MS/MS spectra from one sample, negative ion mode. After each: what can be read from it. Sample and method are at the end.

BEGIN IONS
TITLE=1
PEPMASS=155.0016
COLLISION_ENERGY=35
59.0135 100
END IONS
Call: Ion formula probably C3H7O5S-. The call may need more than this one scan. Estimated probability 0.84. Retention 16.6 min.
Assigned peaks: m/z 59.0135 C2H3O2-
Possible structures for C3H8O5S [M-H]- (probability): LLQ, O=S(=O)(O)CC(O)CO: 45%; 2,2-dihydroxypropane-1-sulfonic acid, CC(O)(O)CS(=O)(=O)O: 3%; not listed: 52%

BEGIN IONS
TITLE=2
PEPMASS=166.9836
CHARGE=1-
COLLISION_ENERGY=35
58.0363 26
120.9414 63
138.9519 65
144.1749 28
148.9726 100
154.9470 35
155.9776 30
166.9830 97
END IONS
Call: Reads as inorganic or metal-containing ion. Estimated probability 0.80. Retention 16.6 min.

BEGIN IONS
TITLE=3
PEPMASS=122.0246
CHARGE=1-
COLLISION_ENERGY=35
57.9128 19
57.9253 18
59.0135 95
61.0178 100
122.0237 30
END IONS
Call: Composition C6H4NO2-; not identified further. This scan alone may not settle the call. Retention 16.6 min.

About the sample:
Source: Vibrio cholerae
MS platform: Thermo Fusion Orbitrap
Study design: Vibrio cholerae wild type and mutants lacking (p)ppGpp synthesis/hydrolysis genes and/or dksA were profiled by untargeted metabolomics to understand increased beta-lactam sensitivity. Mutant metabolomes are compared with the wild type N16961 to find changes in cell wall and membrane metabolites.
Material: bacterial cells
Method: hilic neg
Strain: N16961 background
Dataset: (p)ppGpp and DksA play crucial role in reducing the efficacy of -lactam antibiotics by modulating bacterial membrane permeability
